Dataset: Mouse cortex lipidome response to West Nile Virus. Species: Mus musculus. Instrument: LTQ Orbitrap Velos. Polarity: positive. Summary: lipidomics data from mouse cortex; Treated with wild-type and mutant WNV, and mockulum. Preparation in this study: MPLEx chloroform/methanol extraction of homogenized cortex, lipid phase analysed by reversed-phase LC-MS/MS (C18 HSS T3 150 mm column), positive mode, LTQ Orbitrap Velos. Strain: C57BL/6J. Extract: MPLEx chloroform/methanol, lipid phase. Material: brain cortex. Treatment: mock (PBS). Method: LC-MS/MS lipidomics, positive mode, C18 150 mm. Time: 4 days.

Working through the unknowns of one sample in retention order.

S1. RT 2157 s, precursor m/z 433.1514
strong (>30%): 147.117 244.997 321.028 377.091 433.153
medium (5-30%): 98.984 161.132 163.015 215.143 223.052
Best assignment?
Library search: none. Formula candidates: C19H31O7P2+ 0.12. Precursor loses C4H8 to 377.091. Low-mass fragments fit 161.132 C12H17+, 147.117 C11H15+.

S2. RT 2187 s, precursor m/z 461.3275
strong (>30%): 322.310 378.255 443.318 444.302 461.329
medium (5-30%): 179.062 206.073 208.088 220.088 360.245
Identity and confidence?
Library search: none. Formula candidates: C28H46ClN2O+ 0.48. Precursor loses NH3 to 444.302, H2O to 443.318.

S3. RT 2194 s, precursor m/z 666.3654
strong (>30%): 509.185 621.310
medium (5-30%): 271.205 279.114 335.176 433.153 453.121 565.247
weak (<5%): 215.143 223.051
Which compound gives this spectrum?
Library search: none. Formula candidates: C29H57NNaO14+ 0.13. Precursor loses C2H7N to 621.310.

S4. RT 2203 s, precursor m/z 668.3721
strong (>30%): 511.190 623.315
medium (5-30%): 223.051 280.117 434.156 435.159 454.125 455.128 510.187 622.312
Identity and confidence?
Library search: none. No confident formula. Precursor loses C2H7N to 623.315.

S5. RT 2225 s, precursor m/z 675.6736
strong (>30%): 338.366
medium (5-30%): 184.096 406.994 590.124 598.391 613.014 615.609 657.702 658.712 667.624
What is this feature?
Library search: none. Formula candidates: C44H87N2O2+ 0.12.

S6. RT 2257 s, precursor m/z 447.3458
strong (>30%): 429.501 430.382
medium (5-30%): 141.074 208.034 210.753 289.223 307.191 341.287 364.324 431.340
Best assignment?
Best ion formula, uncertain: C28H47O4+.

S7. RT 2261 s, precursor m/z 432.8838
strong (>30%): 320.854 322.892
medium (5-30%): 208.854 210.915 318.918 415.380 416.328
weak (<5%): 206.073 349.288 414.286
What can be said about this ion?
Likely inorganic or metal-containing ion. This scan alone may not settle the call.

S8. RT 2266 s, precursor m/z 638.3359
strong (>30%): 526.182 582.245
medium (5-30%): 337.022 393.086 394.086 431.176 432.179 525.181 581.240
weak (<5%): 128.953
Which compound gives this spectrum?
Best ion formula, uncertain: C33H54NO7P2+. This ion alone may not settle the call. Much of the strong signal is not assigned to this ion.

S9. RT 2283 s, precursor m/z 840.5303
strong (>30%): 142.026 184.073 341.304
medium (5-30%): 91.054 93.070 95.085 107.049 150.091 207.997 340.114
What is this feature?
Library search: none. No confident formula. Low-mass fragments fit 107.049 C7H7O+, 95.085 C7H11+, 93.070 C7H9+, 91.054 C7H7+. Often a marker: 91.054 (benzyl or tropylium); isomers are possible.

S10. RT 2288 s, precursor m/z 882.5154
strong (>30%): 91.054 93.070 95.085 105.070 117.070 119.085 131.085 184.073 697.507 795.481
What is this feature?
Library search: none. No confident formula. Low-mass fragments fit 131.085 C10H11+, 119.085 C9H11+, 117.070 C9H9+, 105.070 C8H9+, 95.085 C7H11+, 93.070 C7H9+, 91.054 C7H7+. Often a marker: 91.054 (benzyl or tropylium); isomers are possible.

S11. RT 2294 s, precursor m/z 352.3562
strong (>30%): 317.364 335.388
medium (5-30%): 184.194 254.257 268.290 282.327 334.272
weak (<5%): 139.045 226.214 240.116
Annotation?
The ion is C23H46NO+. This scan alone may not settle the call. Much of the strong signal is not assigned to this ion.

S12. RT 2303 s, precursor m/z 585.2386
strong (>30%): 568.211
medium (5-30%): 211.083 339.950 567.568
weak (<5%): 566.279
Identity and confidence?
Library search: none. Formula candidates: C25H37N4O12+ 0.15.

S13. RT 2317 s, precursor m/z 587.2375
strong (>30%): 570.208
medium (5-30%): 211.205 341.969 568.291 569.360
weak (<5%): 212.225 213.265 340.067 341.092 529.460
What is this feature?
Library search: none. No confident formula.

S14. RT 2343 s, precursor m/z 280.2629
strong (>30%): 245.226 [C18H29+ (H2O + NH3 lost)] 263.237 [C18H31O+ (NH3 lost)] 280.263 [C18H34NO+ precursor]
medium (5-30%): 95.086 [C7H11+ (C11H23NO lost)] 109.101 [C8H13+ (C10H21NO lost)] 123.117 [C9H15+ (C9H19NO lost)] 128.107 [C7H14NO+ (C11H20 lost)] 135.117 [C10H15+ (C8H19NO lost)] 149.132 [C11H17+ (C7H17NO lost)] 165.164 [C12H21+ (C6H13NO lost)]
What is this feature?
Probably FA 18:2 amide, C18H33NO, as [M+H]+.

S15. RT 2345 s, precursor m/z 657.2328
strong (>30%): 274.034 [C13H8NO6+] 292.031 454.219 [C23H34O9+•]
medium (5-30%): 204.084 366.145 [C22H22O5+•]
weak (<5%): 168.062 186.051 274.912 310.117 638.599
Identity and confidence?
Best ion formula, uncertain: C25H41N2O18+.

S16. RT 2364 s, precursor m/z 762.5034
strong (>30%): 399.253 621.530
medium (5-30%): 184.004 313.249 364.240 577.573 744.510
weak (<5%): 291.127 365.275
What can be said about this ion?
The ion is C43H73NO8P+. This scan alone may not settle the call.

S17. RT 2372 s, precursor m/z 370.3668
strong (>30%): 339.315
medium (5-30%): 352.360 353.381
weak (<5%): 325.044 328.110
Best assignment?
Best ion formula, uncertain: C23H48NO2+.

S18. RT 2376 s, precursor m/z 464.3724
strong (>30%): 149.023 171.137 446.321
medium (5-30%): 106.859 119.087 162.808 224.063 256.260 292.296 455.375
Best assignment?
The ion is C28H50NO4+.

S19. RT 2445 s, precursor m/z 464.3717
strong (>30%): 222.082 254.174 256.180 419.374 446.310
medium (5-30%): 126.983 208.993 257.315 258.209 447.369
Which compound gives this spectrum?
Best ion formula, uncertain: C28H50NO4+. Much of the strong signal is not assigned to this ion.

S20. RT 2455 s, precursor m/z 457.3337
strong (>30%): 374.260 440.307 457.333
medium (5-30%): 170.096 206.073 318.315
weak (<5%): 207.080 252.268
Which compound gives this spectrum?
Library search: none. No confident formula. Precursor loses NH3 to 440.307. Low-mass fragments fit 170.096 C12H12N+.

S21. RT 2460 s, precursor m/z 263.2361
strong (>30%): 263.236 [C18H31O+ precursor]
medium (5-30%): 95.085 [C7H11+ (C11H20O lost)] 109.101 [C8H13+ (C10H18O lost)] 121.101 [C9H13+ (C9H18O lost)] 123.117 [C9H15+ (C9H16O lost)] 135.116 [C10H15+ (C8H16O lost)] 137.132 [C10H17+ (C8H14O lost)] 245.226 [C18H29+ (H2O lost)]
weak (<5%): 149.132 [C11H17+ (C7H14O lost)] 163.148 [C12H19+ (C6H12O lost)]
Annotation?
The ion is C18H31O+. Class: Fatty Acyls.

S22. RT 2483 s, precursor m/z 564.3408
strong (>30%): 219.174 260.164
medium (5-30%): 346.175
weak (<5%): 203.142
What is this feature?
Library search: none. Formula candidates: C33H46N3O5+ 0.23.

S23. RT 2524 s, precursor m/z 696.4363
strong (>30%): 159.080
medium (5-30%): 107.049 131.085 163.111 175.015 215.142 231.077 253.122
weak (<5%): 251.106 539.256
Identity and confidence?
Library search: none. Formula candidates: C41H63NO6P+ 0.14. Low-mass fragments fit 131.085 C10H11+, 107.049 C7H7O+.

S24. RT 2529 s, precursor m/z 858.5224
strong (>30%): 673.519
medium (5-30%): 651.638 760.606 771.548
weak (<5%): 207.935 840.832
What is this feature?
Ion C46H78NNaO10P+, likely [M+Na]+ of C46H78NO10P; structure open. Class: Glycerophospholipids. This scan alone may not settle the call.

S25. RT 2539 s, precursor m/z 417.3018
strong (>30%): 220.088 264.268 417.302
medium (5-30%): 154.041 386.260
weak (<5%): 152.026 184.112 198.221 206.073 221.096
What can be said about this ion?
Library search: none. Formula candidates: C26H42ClN2+ 0.26. Precursor loses CH5N to 386.260.

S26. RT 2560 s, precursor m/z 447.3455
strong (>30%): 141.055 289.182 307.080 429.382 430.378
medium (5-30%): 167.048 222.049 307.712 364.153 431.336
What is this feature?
Best ion formula, uncertain: C28H47O4+. Much of the strong signal is not assigned to this ion.

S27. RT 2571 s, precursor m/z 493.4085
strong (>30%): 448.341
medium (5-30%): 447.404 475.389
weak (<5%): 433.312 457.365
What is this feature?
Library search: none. Formula candidates: C28H53N4O3+ 0.10. Precursor loses CH2O2 to 447.404.

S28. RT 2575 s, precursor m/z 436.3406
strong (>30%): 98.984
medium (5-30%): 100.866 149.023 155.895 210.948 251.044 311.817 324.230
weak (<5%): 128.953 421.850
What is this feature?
Best ion formula, uncertain: C26H46NO4+. Much of the strong signal is not assigned to this ion.

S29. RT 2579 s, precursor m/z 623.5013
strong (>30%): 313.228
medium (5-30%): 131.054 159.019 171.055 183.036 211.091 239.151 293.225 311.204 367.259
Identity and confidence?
The ion is C41H67O4+. This scan alone may not settle the call. Much of the strong signal is not assigned to this ion.

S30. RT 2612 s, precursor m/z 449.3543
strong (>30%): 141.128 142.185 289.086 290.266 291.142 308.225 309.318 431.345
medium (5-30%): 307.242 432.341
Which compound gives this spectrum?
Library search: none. No confident formula. Precursor loses H2O to 431.345.

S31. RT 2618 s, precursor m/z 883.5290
strong (>30%): 623.559 [C39H75O5+] 698.582 [C45H78O5+•]
medium (5-30%): 311.249 313.332 367.364 697.858 798.570 865.788 883.529 [C47H80O13P+ precursor]
weak (<5%): 796.530
Which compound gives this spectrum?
Probably PI 38:6, C47H79O13P, as [M+H]+. This scan alone may not settle the call.

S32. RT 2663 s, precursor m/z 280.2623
strong (>30%): 245.226 [C18H29+ (H2O + NH3 lost)] 263.237 [C18H31O+ (NH3 lost)] 280.263 [C18H34NO+ precursor]
medium (5-30%): 95.085 [C7H11+ (C11H23NO lost)] 109.101 [C8H13+ (C10H21NO lost)] 114.091 [C6H12NO+ (C12H22 lost)] 123.117 [C9H15+ (C9H19NO lost)] 128.107 [C7H14NO+ (C11H20 lost)] 149.132 [C11H17+ (C7H17NO lost)] 165.163 [C12H21+ (C6H13NO lost)]
What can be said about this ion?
Probably FA 18:2 amide, C18H33NO, as [M+H]+.

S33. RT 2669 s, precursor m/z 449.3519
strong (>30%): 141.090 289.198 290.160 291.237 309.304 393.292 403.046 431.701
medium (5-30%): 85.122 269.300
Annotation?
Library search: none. No confident formula. Precursor loses C4H8 to 393.292.

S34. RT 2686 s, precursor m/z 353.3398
strong (>30%): 299.294 [C19H39O2+ (C4H6 lost)] 353.340 [C23H45O2+ precursor]
medium (5-30%): 95.085 [C7H11+] 97.101 [C7H13+] 109.101 [C8H13+] 111.117 [C8H15+] 123.117 [C9H15+] 281.283 [C19H37O+ (C4H8O lost)]
weak (<5%): 103.075 [C5H11O2+] 137.132 [C10H17+]
Best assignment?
Best ion formula, uncertain: C23H45O2+.
